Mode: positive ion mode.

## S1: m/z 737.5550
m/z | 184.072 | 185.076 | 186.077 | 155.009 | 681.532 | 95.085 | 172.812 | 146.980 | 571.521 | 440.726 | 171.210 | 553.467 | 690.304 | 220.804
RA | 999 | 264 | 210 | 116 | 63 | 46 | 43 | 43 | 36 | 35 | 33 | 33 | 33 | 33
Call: Likely the lipid SM 37:5;O2 (C42H77N2O6P, [M+H]+). Confidence 0.77. RT 60.3 min.

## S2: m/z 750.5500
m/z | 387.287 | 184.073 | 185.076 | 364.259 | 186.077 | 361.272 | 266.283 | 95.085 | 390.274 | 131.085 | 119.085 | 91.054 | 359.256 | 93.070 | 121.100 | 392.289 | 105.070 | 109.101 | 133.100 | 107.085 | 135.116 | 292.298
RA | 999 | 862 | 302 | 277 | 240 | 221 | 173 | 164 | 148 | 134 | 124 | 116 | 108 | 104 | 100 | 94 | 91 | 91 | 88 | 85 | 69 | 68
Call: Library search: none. Formula: undetermined. Fragments with one fitting formula: 131.085 C10H11+, 121.100 C9H13+, 119.085 C9H11+, 109.101 C8H13+, 105.070 C8H9+, 95.085 C7H11+, 93.070 C7H9+, 91.054 C7H7+. RT 51.7 min.

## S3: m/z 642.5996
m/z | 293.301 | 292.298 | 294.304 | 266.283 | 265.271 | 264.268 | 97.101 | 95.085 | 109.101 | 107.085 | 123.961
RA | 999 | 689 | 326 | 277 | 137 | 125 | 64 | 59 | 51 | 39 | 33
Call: Tentative composition C39H80NO5+. RT 60.3 min.

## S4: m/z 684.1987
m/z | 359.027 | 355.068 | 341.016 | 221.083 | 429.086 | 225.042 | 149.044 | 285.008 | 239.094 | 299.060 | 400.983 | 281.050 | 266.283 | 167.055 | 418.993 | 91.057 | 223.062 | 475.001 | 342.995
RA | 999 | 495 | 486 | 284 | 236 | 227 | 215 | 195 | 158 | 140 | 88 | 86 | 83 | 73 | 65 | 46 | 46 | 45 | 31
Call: Likely siloxane background ion. Confidence 0.95. RT 51.5 min.

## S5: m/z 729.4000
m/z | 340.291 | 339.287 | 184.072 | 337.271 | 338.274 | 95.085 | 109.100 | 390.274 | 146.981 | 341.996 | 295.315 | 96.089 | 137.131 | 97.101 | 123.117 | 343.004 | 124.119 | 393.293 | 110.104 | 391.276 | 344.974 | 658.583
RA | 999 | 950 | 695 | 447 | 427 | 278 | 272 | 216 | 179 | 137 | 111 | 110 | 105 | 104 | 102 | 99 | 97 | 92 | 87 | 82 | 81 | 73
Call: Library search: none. Formula: undetermined. Fragments with one fitting formula: 137.131 C10H17+, 123.117 C9H15+, 109.100 C8H13+, 97.101 C7H13+, 95.085 C7H11+. RT 54.6 min.

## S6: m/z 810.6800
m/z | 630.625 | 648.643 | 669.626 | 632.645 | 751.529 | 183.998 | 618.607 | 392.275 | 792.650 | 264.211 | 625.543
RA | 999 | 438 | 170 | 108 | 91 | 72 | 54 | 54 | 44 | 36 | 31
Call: The ion is C48H92NO8+. A better scan would help confirm this. RT 58.0 min.

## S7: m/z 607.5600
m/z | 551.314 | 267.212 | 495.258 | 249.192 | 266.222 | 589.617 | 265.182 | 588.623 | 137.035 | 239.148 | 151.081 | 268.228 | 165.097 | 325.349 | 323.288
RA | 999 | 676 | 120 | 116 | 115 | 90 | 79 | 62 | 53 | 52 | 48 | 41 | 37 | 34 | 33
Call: The ion is C39H75O4+. A better scan would help confirm this. RT 60.2 min.

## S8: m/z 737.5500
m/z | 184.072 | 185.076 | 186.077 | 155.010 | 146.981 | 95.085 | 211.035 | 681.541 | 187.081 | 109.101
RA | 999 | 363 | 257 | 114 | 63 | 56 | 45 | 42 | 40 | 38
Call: Likely the lipid SM 37:5;O2 (C42H77N2O6P, [M+H]+). Confidence 0.76. RT 58.9 min.

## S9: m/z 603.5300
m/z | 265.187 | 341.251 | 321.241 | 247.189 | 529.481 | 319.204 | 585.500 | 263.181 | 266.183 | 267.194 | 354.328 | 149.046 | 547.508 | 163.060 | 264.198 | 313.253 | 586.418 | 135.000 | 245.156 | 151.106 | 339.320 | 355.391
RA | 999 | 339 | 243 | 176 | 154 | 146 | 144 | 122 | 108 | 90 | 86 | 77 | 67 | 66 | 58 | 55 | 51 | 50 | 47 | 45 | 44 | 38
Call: The ion is C39H71O4+. A better scan would help confirm this. RT 59.8 min.

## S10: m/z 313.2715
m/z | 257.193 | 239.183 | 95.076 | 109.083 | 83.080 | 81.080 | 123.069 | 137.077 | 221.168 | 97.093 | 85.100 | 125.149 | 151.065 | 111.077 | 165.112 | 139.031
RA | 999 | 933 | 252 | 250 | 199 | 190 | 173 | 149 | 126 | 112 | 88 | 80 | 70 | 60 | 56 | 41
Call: The ion is C19H37O3+. A better scan would help confirm this. Much of the strong signal is not assigned to this ion. RT 53.5 min.

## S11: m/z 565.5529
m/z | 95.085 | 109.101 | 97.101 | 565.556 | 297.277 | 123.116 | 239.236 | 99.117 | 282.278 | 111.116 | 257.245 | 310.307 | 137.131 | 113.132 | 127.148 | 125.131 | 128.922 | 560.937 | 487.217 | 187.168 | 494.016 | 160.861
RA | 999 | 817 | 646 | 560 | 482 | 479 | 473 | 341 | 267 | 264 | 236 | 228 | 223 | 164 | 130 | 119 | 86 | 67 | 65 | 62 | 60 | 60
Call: Tentative composition C37H73O3+. This ion alone may not settle the call. Confidence 0.56. RT 60.0 min.

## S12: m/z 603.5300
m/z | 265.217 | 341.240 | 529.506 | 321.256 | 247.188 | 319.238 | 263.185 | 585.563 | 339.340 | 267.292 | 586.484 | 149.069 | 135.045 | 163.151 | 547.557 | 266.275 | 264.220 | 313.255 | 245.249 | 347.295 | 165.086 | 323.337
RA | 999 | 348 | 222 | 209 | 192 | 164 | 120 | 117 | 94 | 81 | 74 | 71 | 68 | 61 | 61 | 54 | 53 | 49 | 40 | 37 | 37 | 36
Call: The ion is C39H71O4+. A better scan would help confirm this. RT 58.7 min.

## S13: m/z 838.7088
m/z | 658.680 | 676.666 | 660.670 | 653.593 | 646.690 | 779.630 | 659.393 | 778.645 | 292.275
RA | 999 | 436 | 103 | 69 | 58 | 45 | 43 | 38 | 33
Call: The ion is C50H96NO8+. A better scan would help confirm this. RT 59.9 min.

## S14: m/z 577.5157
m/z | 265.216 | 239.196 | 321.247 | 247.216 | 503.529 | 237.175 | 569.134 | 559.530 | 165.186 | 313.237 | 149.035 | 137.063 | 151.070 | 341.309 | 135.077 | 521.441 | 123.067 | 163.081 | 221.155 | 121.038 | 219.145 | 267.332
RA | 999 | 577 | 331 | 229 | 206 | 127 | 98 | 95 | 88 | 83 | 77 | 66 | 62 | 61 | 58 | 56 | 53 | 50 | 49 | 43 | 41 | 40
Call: Tentative composition C37H69O4+. A better scan would help confirm this. RT 61.7 min.

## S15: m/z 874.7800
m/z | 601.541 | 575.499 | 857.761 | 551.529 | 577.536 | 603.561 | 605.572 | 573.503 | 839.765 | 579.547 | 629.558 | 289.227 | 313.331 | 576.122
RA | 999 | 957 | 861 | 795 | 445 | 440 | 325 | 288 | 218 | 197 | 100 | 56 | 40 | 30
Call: The ion is C55H104NO6+. RT 68.6 min.

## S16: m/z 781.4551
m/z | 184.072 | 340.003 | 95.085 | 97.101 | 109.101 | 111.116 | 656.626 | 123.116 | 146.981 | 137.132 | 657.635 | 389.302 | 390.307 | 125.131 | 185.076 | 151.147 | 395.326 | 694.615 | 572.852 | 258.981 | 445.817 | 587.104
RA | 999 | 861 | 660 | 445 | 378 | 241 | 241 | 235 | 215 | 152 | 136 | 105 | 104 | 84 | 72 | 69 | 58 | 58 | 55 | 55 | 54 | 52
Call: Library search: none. Formula: undetermined. Fragments with one fitting formula: 151.147 C11H19+, 137.132 C10H17+, 125.131 C9H17+, 123.116 C9H15+, 111.116 C8H15+, 109.101 C8H13+, 97.101 C7H13+, 95.085 C7H11+. RT 60.1 min.

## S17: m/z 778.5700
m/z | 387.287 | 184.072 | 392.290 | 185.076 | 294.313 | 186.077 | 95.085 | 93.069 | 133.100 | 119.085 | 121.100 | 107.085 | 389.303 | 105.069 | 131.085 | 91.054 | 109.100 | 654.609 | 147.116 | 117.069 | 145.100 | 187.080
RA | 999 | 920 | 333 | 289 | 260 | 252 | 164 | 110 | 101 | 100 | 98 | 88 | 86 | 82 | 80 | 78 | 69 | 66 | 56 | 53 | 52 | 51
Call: The ion is C45H81NO7P+. Class: Glycerophospholipids. A better scan would help confirm this. Confidence 0.91. RT 54.6 min.

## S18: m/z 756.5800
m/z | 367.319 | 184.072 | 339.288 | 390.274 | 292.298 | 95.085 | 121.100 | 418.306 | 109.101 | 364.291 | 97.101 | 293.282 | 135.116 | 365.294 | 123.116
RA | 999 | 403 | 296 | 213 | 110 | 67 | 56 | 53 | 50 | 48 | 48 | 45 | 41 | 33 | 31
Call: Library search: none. Formula: undetermined. Fragments with one fitting formula: 121.100 C9H13+, 109.101 C8H13+, 95.085 C7H11+. RT 52.6 min.

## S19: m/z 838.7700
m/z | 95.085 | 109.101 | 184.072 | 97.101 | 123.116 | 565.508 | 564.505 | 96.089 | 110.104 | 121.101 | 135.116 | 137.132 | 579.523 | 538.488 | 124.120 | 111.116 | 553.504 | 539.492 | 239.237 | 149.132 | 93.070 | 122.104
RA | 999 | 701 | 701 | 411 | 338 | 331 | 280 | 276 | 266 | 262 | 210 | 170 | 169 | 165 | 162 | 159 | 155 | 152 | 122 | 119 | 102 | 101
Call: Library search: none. Formula: undetermined. Fragments with one fitting formula: 137.132 C10H17+, 135.116 C10H15+, 123.116 C9H15+, 121.101 C9H13+, 111.116 C8H15+, 109.101 C8H13+, 97.101 C7H13+, 95.085 C7H11+. RT 68.5 min.

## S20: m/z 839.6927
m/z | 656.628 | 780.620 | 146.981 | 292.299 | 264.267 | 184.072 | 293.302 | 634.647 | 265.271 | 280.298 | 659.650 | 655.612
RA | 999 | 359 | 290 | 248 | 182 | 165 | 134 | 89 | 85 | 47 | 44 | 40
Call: C47H97N2NaO6P+; most likely C47H97N2O6P as [M+Na]+. No structure assigned. Class: Sphingolipids. Confidence 0.72. RT 59.7 min.

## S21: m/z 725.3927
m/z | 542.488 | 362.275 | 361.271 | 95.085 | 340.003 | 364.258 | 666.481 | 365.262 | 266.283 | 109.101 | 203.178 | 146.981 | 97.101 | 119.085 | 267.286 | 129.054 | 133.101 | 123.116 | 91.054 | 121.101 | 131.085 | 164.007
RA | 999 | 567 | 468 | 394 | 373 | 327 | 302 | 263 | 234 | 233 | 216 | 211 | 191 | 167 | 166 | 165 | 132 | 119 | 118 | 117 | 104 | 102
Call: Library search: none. Formula: undetermined. Fragments with one fitting formula: 133.101 C10H13+, 123.116 C9H15+, 121.101 C9H13+, 119.085 C9H11+, 109.101 C8H13+, 97.101 C7H13+, 95.085 C7H11+, 91.054 C7H7+. RT 59.6 min.

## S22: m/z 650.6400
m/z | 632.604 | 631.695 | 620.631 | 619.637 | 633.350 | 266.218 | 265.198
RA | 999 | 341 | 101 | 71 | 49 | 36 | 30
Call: Tentative composition C42H84NO3+. Confidence 0.65. RT 59.6 min.

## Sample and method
Source: Homo sapiens
MS platform: LTQ Orbitrap Velos
Preparation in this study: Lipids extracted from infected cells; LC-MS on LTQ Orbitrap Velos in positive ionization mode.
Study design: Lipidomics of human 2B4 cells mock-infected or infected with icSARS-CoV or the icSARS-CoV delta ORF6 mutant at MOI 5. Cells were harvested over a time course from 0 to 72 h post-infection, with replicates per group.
This injection: treatment: icSARS-CoV infection; dose: MOI 5; material: cells; method: lipidomics, positive ionization, LTQ Orbitrap Velos; time: 72 h post-infection; strain: 2B4
Study: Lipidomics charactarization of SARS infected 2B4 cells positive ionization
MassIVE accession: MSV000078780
